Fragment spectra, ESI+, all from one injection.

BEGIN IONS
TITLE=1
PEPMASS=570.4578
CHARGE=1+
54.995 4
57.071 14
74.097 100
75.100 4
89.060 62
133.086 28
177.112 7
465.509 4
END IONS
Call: Best ion formula, uncertain: C29H64NO9+. Estimated probability 0.83. RT = 679 s.
Peak formulas, by exact mass: 133.086 C6H13O3+; 89.060 C4H9O2+; 57.071 C4H9+

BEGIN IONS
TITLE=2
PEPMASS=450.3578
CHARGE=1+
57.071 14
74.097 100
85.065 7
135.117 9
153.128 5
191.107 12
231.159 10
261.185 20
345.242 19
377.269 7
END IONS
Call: Best ion formula, uncertain: C27H48NO4+. Estimated probability 0.83. RT = 666 s.
Peak formulas, by exact mass: 261.185 C17H25O2+ (C10H23NO2 lost); 231.159 C12H23O4+; 191.107 C12H15O2+; 153.128 C10H17O+; 135.117 C10H15+; 85.065 C5H9O+; 74.097 C4H12N+; 57.071 C4H9+

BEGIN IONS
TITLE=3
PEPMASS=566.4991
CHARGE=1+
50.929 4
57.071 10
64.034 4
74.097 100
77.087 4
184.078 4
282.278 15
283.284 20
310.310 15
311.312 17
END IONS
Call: Low-mass fragments fit 74.097 C4H12N+, 57.071 C4H9+. RT = 669 s

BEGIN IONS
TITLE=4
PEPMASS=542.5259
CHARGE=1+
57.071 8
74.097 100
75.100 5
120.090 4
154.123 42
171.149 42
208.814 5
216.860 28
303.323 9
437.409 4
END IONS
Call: Low-mass fragments fit 171.149 C9H19N2O+, 154.123 C9H16NO+, 74.097 C4H12N+. Ranked ion formulas (unconfirmed): C32H68N3O3+ 0.19. RT = 680 s

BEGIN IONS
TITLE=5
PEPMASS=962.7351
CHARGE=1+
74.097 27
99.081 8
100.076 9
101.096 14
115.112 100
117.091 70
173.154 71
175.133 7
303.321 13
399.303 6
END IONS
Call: Best ion formula, uncertain: C49H104NO16+. Estimated probability 0.50. RT = 677 s.
Peak formulas, by exact mass: 175.133 C9H19O3+; 173.154 C10H21O2+; 117.091 C6H13O2+; 115.112 C7H15O+; 101.096 C6H13O+; 99.081 C6H11O+

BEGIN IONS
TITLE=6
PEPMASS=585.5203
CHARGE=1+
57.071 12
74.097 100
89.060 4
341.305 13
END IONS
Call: Ranked ion formulas (unconfirmed): C34H69N2O5+ 0.60. If C34H69N2O5+: fragments: 74.097 C4H12N+, 57.071 C4H9+. RT = 712 s

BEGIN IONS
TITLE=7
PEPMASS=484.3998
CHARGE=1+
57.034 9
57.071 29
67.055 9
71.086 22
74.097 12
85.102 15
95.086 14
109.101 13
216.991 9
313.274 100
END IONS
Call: Best ion formula, uncertain: C28H54NO5+. Estimated probability 0.84. RT = 681 s.
Peak formulas, by exact mass: 109.101 C8H13+; 95.086 C7H11+; 85.102 C6H13+; 74.097 C4H12N+; 71.086 C5H11+; 67.055 C5H7+; 57.071 C4H9+; 57.034 C3H5O+

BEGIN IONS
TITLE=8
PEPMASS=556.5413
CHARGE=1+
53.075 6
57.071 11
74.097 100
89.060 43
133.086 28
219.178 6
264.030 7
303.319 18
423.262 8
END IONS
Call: Low-mass fragments fit 133.086 C6H13O3+, 89.060 C4H9O2+, 74.097 C4H12N+. RT = 678 s

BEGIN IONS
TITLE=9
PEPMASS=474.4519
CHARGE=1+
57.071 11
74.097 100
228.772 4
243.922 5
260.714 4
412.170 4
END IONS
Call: Best ion formula, uncertain: C28H60NO4+. Likely class: Glycerolipids. Estimated probability 0.79. RT = 692 s.
Peak formulas, by exact mass: 57.071 C4H9+

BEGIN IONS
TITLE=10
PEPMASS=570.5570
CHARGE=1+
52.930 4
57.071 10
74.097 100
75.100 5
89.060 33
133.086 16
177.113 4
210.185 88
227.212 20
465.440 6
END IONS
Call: Low-mass fragments fit 133.086 C6H13O3+, 89.060 C4H9O2+, 74.097 C4H12N+. RT = 689 s

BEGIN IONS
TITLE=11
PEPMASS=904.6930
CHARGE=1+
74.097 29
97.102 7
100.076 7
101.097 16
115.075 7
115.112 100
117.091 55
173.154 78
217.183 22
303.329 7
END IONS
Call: Best ion formula, uncertain: C46H98NO15+. Estimated probability 0.66. RT = 668 s.
Peak formulas, by exact mass: 217.183 C15H23N+•; 173.154 C10H21O2+; 117.091 C6H13O2+; 115.112 C7H15O+; 115.075 C6H11O2+; 101.097 C6H13O+; 97.102 C7H13+

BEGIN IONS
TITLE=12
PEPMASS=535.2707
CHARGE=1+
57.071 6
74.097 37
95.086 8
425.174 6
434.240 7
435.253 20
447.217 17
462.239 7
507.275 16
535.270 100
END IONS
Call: Low-mass fragments fit 95.086 C7H11+, 74.097 C4H12N+. RT = 675 s

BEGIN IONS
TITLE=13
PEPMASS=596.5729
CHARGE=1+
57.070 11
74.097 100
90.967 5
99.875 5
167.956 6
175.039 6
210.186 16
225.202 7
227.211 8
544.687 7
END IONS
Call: Low-mass fragments fit 74.097 C4H12N+, 57.070 C4H9+. Ranked ion formulas (unconfirmed): C36H74N3O3+ 0.10. RT = 695 s

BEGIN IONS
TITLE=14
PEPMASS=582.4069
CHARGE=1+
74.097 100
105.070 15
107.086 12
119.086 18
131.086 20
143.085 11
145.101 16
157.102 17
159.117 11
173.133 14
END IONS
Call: Low-mass fragments fit 173.133 C13H17+, 159.117 C12H15+, 157.102 C12H13+, 145.101 C11H13+, 131.086 C10H11+, 119.086 C9H11+, 107.086 C8H11+, 105.070 C8H9+, 74.097 C4H12N+. RT = 696 s

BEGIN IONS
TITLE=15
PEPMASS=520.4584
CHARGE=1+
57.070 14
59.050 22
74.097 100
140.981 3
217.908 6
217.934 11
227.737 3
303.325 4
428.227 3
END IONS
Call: Low-mass fragments fit 74.097 C4H12N+, 57.070 C4H9+. Ranked ion formulas (unconfirmed): C29H62NO6+ 0.24. RT = 689 s

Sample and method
Source given for the study: environmental samples
Mass spectrometer: Q Exactive HF
Preparation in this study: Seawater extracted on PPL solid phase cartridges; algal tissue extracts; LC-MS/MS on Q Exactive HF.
Setting: kelp forest site 2
Extract: PPL solid phase extraction
Material: seawater dissolved organic matter
Water position: Mid_water
Project: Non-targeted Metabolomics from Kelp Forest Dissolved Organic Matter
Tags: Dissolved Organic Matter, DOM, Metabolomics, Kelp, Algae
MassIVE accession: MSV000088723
